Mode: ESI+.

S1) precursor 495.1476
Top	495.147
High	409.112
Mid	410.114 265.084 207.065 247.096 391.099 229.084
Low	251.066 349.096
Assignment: Ion C21H28NaO12+, likely [M+Na]+ of C21H28O12; structure open. Class: Cinnamic acids and derivatives. Confidence 0.79. RT = 2.8 min.
Chance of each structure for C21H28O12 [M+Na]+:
  COc1cc(C=CC(=O)OCC2OC(OC(C)(C)C(=O)O)C(O)C(O)C2O)cc(OC)c1O (0.29)
  something else (0.71)
Peak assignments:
  207.065: C11H11O4+
  229.084: C12H14NaO3+
  247.096: C14H15O4+
  265.084: C15H14NaO3+
  391.099: C17H20NaO9+
  495.147: precursor

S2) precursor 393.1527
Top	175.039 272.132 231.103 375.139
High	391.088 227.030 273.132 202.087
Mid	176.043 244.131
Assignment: Ion formula probably C20H25O8+. RT = 2.8 min

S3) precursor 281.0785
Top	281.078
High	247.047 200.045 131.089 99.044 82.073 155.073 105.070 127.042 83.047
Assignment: Ion formula probably C15H14NaO4+. This scan alone may not settle the call. RT = 2.5 min

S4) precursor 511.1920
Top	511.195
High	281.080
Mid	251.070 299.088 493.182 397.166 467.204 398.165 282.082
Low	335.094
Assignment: Ion formula probably C26H32NaO9+. This scan alone may not settle the call. Confidence 0.80. RT = 2.5 min.
Chance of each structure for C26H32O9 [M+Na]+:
  Ichangin, CC(C)(O)C1CC(=O)C2(C)C(CCC3(C)C(c4ccoc4)OC(=O)C4OC432)C12COC(=O)CC2O (0.21)
  CC1(C)OC(=O)CC(O)C2(C)C1CC(=O)C1(C)C2C(O)CC2(C)C(c3ccoc3)OC(=O)C3OC321 (0.08)
  something else (0.71)
Peak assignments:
  251.070: C16H11O3+
  281.080: C17H13O4+
  299.088: C15H16NaO5+
  397.166: C23H25O6+
  467.204: C25H32NaO7+ (CO2 lost)
  493.182: C26H30NaO8+ (H2O lost)
  511.195: precursor

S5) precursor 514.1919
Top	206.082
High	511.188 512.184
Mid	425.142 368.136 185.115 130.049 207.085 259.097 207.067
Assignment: Ion C23H32NO12+, likely [M+H]+ of C23H31NO12; structure open. This scan alone may not settle the call. Confidence 0.91. RT = 2.4 min.
Chance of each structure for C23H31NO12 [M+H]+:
  COc1cc(=O)n(C)c2c(OC3OC(COC4OC(C)C(O)C(O)C4O)C(O)C(O)C3O)cccc12 (in silico) (0.13)
  something else (0.87)
Peak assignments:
  130.049: C5H8NO3+
  206.082: C11H12NO3+
  259.097: C15H15O4+
  368.136: C17H22NO8+

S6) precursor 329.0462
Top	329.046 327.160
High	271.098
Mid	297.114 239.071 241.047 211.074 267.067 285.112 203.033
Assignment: Ion formula C15H14NaO5S+; adduct and structure open. This ion alone may not settle the call. RT = 2.6 min

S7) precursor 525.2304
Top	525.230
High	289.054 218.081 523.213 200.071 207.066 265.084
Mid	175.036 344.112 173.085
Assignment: Ion formula C24H38NaO11+; adduct and structure open. This scan alone may not settle the call. RT = 2.8 min

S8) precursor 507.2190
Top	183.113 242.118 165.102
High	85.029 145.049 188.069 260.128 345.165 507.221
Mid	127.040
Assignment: Ion C21H35N2O12+, likely [M+H]+ of C21H34N2O12; structure open. Confidence 0.72. RT = 2.4 min.
Peak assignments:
  85.029: C4H5O2+
  127.040: C6H7O3+
  145.049: C6H9O4+
  165.102: C9H13N2O+
  183.113: C9H15N2O2+
  242.118: C15H16NO2+
  260.128: C15H18NO3+
  345.165: C15H25N2O7+
  507.221: precursor

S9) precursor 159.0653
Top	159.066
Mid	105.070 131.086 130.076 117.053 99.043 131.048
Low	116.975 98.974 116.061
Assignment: Ion formula C7H11O4+; adduct and structure open. This scan alone may not settle the call. RT = 2.4 min

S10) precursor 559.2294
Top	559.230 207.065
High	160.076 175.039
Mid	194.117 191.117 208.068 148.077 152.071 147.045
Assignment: Ion C28H35N2O10+, likely [M+H]+ of C28H34N2O10; structure open. Confidence 0.78. RT = 2.4 min.
Chance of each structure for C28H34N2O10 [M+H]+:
  CNCCc1c[nH]c2ccc(OC3OC(COC(=O)C=Cc4cc(OC)c(O)c(OC)c4)C(O)C(O)C3O)cc12 (in silico) (0.16)
  something else (0.84)
Peak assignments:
  147.045: C9H7O2+
  152.071: C8H10NO2+
  160.076: C10H10NO+
  175.039: C10H7O3+
  191.117: C11H15N2O+
  194.117: C11H16NO2+
  207.065: C11H11O4+
  559.230: precursor

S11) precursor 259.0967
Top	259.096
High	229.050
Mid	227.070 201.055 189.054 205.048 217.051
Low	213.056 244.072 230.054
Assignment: Ion C15H15O4+, likely [M+H]+ of C15H14O4; structure open. Confidence 0.90. RT = 2.6 min.
Chance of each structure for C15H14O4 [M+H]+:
  Xanthoxyletin, COc1c2c(cc3oc(=O)ccc13)OC(C)(C)C=C2 (0.24)
  5-Methoxyseselin, COc1cc2c(c3oc(=O)ccc13)C=CC(C)(C)O2 (0.07)
  something else (0.69)
Peak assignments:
  189.054: C11H9O3+ (C4H6O lost)
  201.055: C12H9O3+ (C3H6O lost)
  213.056: C13H9O3+ (C2H6O lost)
  227.070: C14H11O3+ (CH4O lost)
  229.050: C13H9O4+ (C2H6 lost)
  259.096: precursor

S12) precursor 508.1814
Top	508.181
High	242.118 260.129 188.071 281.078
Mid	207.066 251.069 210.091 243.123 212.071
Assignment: Ion C24H30NO11+, likely [M+H]+ of C24H29NO11; structure open. Confidence 0.88. RT = 2.5 min.
Peak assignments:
  188.071: C11H10NO2+
  207.066: C11H11O4+
  210.091: C14H12NO+
  212.071: C13H10NO2+
  242.118: C15H16NO2+
  260.129: C15H18NO3+
  508.181: precursor

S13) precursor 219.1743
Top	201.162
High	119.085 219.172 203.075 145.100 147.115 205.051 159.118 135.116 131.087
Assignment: Ion formula C15H23O+; adduct and structure open. RT = 2.3 min

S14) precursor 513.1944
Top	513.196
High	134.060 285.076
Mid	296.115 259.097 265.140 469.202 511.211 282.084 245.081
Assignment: Ion formula C22H34NaO12+; adduct and structure open. This ion alone may not settle the call. RT = 2.6 min

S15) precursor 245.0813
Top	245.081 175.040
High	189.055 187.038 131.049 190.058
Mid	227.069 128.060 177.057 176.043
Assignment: Ion C14H13O4+, likely [M+H]+ of C14H12O4; structure open. Class: Coumarins and derivatives. Confidence 0.89. RT = 2.9 min.
Peak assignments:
  131.049: C9H7O+
  175.040: C10H7O3+ (C4H6O lost)
  187.038: C11H7O3+ (C3H6O lost)
  189.055: C11H9O3+ (C3H4O lost)
  227.069: C14H11O3+ (H2O lost)
  245.081: precursor

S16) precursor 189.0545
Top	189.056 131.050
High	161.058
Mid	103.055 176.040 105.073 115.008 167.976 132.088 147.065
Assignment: Ion formula C11H9O3+; adduct and structure open. This scan alone may not settle the call. RT = 2.9 min

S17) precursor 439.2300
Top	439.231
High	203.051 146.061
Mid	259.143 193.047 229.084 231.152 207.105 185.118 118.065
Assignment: Fragments with one fitting formula: 118.065 C8H8N+. RT = 2.5 min

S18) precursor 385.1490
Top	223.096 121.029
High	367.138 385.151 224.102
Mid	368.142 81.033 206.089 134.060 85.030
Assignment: Ion formula probably C18H25O9+. This scan alone may not settle the call. Confidence 0.90. RT = 2.5 min.
Peak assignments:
  81.033: C5H5O+
  121.029: C7H5O2+
  223.096: C12H15O4+
  367.138: C18H23O8+ (H2O lost)
  385.151: precursor

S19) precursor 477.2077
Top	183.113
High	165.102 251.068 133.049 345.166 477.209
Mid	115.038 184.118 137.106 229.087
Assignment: Neutral losses: C5H8O4 to 345.166. Fragments with one fitting formula: 115.038 C5H7O3+. RT = 2.5 min

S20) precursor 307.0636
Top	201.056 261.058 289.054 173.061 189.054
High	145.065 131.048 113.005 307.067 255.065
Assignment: Neutral losses: CH2O2 to 261.058. RT = 2.9 min

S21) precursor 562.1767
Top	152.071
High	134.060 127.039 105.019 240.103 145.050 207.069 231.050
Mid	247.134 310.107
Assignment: Ion C23H32NO15+, likely [M+H]+ of C23H31NO15; structure open. Confidence 0.88. RT = 2.5 min.
Peak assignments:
  105.019: C3H5O4+
  127.039: C6H7O3+
  134.060: C8H8NO+
  145.050: C6H9O4+
  152.071: C8H10NO2+
  207.069: C14H9NO+•
  231.050: C9H11O7+
  240.103: C15H14NO2+
  247.134: C18H17N+•

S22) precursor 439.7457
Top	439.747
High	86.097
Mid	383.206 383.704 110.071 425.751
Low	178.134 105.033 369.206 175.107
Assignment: Fragments with one fitting formula: 110.071 C5H8N3+, 86.097 C5H12N+. Possible markers: 110.071 (histidine immonium), 86.097 (leucine or isoleucine immonium). RT = 2.8 min

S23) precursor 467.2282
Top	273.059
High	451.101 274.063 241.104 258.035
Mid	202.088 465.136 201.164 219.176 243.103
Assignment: Ion formula probably C24H35O9+. This scan alone may not settle the call. RT = 2.7 min

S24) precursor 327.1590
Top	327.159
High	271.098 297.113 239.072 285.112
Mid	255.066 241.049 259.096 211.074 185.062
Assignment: Ion formula C20H23O4+; adduct and structure open. This scan alone may not settle the call. RT = 2.7 min

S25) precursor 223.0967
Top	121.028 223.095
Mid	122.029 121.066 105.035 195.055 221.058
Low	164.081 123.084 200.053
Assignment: Ion C12H15O4+, likely [M+H]+ of C12H14O4; structure open. Class: Benzene and substituted derivatives. This scan alone may not settle the call. Confidence 0.83. RT = 2.5 min.
Peak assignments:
  121.028: C7H5O2+
  223.095: precursor

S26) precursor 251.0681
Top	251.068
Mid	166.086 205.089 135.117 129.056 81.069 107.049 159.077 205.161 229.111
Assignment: Fragments with one fitting formula: 107.049 C7H7O+. RT = 2.6 min

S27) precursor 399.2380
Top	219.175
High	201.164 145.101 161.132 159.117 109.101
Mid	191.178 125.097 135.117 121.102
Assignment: Ion C21H35O7+, likely [M+H]+ of C21H34O7; structure open. Confidence 0.82. RT = 2.4 min.
Peak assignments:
  109.101: C8H13+
  121.102: C9H13+
  125.097: C8H13O+
  135.117: C10H15+
  145.101: C11H13+
  159.117: C12H15+
  161.132: C12H17+
  201.164: C15H21+
  219.175: C15H23O+

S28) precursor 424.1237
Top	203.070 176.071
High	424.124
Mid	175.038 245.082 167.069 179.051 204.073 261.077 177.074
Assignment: Ion C19H22NO10+, likely [M+H]+ of C19H21NO10; structure open. Confidence 0.86. RT = 2.3 min.
Chance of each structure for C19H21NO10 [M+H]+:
  Cn1c(=O)cc(OC2OC(COC(=O)CC(=O)O)C(O)C(O)C2O)c2ccccc21 (in silico) (0.16)
  something else (0.84)
Peak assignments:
  167.069: C9H11O3+
  176.071: C10H10NO2+
  203.070: C12H11O3+
  245.082: C14H13O4+
  424.124: precursor

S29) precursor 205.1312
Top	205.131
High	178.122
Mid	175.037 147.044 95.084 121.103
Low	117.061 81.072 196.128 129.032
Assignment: Ion formula C10H18N2NaO+; adduct and structure open. This scan alone may not settle the call. RT = 2.8 min

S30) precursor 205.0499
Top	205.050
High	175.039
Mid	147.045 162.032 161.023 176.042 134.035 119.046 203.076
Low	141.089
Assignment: Ion formula C11H9O4+; adduct and structure open. This scan alone may not settle the call. Confidence 0.97. RT = 2.3 min.
Peak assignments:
  134.035: C8H6O2+•
  161.023: C9H5O3+ (C2H4O lost)
  162.032: C9H6O3+•
  175.039: C10H7O3+ (CH2O lost)
  205.050: precursor

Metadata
Organism: Citrus sinensis
MS platform: maXis 4G
Study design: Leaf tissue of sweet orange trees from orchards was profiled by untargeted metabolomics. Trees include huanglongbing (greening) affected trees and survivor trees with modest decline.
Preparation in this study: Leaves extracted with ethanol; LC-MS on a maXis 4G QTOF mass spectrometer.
Extract: ethanol
Method: maXis 4G LC-MS
Material: leaf
Study: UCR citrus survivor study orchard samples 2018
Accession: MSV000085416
